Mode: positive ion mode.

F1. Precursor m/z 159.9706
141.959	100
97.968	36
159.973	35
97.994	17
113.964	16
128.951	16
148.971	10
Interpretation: Ion formula probably C4H2NO4S+. A better scan would help confirm this. Estimated probability 0.78. Retention 1.5 min.
Fragment ions: 97.968 = C3NOS+ loss of CH2O3 | 113.964 = C3NO2S+ loss of CH2O2 | 141.959 = C4NO3S+ loss of H2O

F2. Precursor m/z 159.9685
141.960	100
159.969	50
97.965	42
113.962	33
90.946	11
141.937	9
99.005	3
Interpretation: Ion formula probably C4H2NO4S+. Estimated probability 0.82. Retention 1.3 min.
Fragment ions: 141.960 = C4NO3S+ loss of H2O | 159.969 = C4H2NO4S+ (precursor)

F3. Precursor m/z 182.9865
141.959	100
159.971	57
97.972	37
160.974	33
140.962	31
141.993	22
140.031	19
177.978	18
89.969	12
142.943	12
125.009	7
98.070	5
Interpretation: Likely iron adduct ion: FeC5H7N2O2+. Estimated probability 0.70. Retention 3.5 min.

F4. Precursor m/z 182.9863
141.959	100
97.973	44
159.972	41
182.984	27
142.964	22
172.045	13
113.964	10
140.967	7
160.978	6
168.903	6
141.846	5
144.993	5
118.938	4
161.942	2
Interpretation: Likely iron adduct ion: FeC5H7N2O2+. Estimated probability 0.70. Retention 2.9 min.

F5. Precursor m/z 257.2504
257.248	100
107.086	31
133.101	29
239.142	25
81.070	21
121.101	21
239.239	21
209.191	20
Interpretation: Ion formula probably C16H33O2+. A better scan would help confirm this. Estimated probability 0.63. Retention 3.4 min.
Chance of each structure for C16H32O2 [M+H]+: Dodecyl isobutyrate, CCCCCCCCCCCCOC(=O)C(C)C 21% | Dodecyl butyrate, CCCCCCCCCCCCOC(=O)CCC 4% | other 75%
Fragment ions: 81.070 = C6H9+ loss of C10H24O2 | 107.086 = C8H11+ loss of C8H22O2 | 121.101 = C9H13+ loss of C7H20O2 | 209.191 = C14H25O+ loss of C2H8O | 239.239 = C16H31O+ loss of H2O | 257.248 = C16H33O2+ (precursor)

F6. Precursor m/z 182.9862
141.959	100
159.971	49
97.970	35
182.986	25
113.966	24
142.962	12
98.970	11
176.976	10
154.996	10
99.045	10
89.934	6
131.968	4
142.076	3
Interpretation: Likely inorganic or metal-containing ion. Estimated probability 0.80. Retention 2.9 min.

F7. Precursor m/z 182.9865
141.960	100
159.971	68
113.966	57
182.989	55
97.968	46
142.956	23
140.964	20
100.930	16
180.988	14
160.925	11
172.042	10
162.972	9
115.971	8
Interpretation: Likely inorganic or metal-containing ion. Estimated probability 0.80. Retention 2.3 min.

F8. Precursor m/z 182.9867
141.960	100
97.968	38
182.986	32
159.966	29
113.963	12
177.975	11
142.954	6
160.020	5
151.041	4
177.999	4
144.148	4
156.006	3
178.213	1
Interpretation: Likely inorganic or metal-containing ion. Estimated probability 0.80. Retention 1.2 min.

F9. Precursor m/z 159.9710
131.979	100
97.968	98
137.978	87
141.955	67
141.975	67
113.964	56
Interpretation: Likely inorganic or metal-containing ion. Estimated probability 0.80. Retention 1.4 min.

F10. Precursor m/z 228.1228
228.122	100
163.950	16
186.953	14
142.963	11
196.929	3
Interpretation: Ion formula probably C11H18NO4+. Retention 3.7 min.

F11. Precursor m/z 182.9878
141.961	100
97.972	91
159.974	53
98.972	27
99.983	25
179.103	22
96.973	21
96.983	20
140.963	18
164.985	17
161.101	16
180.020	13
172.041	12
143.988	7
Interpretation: Likely inorganic or metal-containing ion. A better scan would help confirm this. Estimated probability 0.78. Retention 3.4 min.

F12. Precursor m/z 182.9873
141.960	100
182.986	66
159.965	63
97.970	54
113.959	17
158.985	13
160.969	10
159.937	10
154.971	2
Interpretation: Likely inorganic or metal-containing ion. Estimated probability 0.80. Retention 1.2 min.

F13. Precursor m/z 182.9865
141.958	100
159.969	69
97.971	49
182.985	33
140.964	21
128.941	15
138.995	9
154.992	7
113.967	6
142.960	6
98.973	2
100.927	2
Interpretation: Likely inorganic or metal-containing ion. Estimated probability 0.80. Retention 1.2 min.

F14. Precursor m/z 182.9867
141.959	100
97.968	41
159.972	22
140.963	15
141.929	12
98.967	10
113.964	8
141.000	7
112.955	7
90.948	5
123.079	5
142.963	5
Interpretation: Likely inorganic or metal-containing ion. Estimated probability 0.80. Retention 2.9 min.

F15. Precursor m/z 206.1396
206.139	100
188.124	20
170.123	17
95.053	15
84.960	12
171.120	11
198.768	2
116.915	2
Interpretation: The ion is C9H20NO4+. A better scan would help confirm this. Retention 2.5 min.

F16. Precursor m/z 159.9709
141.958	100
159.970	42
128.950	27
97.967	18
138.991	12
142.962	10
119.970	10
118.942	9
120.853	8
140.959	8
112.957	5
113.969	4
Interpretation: Ion formula probably C4H2NO4S+. A better scan would help confirm this. Estimated probability 0.76. Retention 1.1 min.
Fragment ions: 141.958 = C4NO3S+ loss of H2O | 159.970 = C4H2NO4S+ (precursor)

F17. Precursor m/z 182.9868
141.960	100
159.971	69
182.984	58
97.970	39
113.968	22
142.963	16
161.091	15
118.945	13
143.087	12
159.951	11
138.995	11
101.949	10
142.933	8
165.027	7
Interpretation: Likely inorganic or metal-containing ion. Estimated probability 0.80. Retention 3.4 min.

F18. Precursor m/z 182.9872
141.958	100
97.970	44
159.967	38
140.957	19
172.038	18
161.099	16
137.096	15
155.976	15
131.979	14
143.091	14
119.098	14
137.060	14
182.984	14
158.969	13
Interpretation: Likely inorganic or metal-containing ion. A better scan would help confirm this. Estimated probability 0.78. Retention 3.4 min.

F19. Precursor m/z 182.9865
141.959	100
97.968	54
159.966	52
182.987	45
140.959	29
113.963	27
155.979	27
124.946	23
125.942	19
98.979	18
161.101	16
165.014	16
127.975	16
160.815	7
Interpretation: Likely inorganic or metal-containing ion. A better scan would help confirm this. Estimated probability 0.77. Retention 3.5 min.

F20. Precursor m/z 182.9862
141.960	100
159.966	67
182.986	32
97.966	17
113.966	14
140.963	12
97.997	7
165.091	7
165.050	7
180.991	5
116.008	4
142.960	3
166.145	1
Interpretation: Likely inorganic or metal-containing ion. Estimated probability 0.80. Retention 1.2 min.

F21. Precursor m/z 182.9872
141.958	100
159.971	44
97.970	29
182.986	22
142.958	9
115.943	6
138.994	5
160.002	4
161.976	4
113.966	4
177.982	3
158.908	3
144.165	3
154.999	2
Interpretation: Likely inorganic or metal-containing ion. Estimated probability 0.80. Retention 1.7 min.

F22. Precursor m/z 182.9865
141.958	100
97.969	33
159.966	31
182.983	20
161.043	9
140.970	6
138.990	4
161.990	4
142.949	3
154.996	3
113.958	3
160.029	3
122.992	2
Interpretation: Likely inorganic or metal-containing ion. Estimated probability 0.80. Retention 1.2 min.

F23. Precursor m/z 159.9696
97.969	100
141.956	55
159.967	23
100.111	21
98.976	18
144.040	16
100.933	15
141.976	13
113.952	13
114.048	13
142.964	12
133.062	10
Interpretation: Ion formula probably C4H2NO4S+. A better scan would help confirm this. Retention 1.3 min.

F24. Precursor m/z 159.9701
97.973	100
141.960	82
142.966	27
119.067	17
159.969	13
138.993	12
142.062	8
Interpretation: Ion formula probably C4H2NO4S+. A better scan would help confirm this. Some main peaks are unassigned, so the spectrum may be mixed. Retention 1.3 min.

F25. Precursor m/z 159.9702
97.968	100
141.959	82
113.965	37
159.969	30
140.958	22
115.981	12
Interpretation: Ion formula probably C4H2NO4S+. A better scan would help confirm this. Estimated probability 0.79. Retention 1.5 min.
Fragment ions: 97.968 = C3NOS+ loss of CH2O3 | 113.965 = C3NO2S+ loss of CH2O2 | 115.981 = C3H2NO2S+ loss of CO2 | 141.959 = C4NO3S+ loss of H2O | 159.969 = C4H2NO4S+ (precursor)

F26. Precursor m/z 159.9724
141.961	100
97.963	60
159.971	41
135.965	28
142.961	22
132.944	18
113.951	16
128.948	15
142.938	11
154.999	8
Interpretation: Likely inorganic or metal-containing ion. A better scan would help confirm this. Estimated probability 0.66. Retention 1.2 min.

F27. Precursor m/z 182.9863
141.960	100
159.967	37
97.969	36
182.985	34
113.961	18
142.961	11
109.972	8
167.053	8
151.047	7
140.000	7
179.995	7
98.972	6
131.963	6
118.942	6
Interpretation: Likely inorganic or metal-containing ion. Estimated probability 0.80. Retention 2.3 min.

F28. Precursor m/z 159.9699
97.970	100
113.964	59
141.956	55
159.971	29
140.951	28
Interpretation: Ion formula probably C4H2NO4S+. Estimated probability 0.89. Retention 2.0 min.
Chance of each structure for C4HNO4S [M+H]+: 2,3-dioxo-1-thionitrosocyclopropane-1-carboxylic acid, O=C(O)C1(N=S)C(=O)C1=O 14% | other 86%
Fragment ions: 97.970 = C3NOS+ loss of CH2O3 | 113.964 = C3NO2S+ loss of CH2O2 | 159.971 = C4H2NO4S+ (precursor)

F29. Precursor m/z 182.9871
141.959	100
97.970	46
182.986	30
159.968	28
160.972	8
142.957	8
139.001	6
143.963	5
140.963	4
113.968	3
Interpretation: Likely inorganic or metal-containing ion. Estimated probability 0.80. Retention 1.8 min.

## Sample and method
Mass spectrometer: maXis
Sample metadata: run type: blank
Title: skin swabs
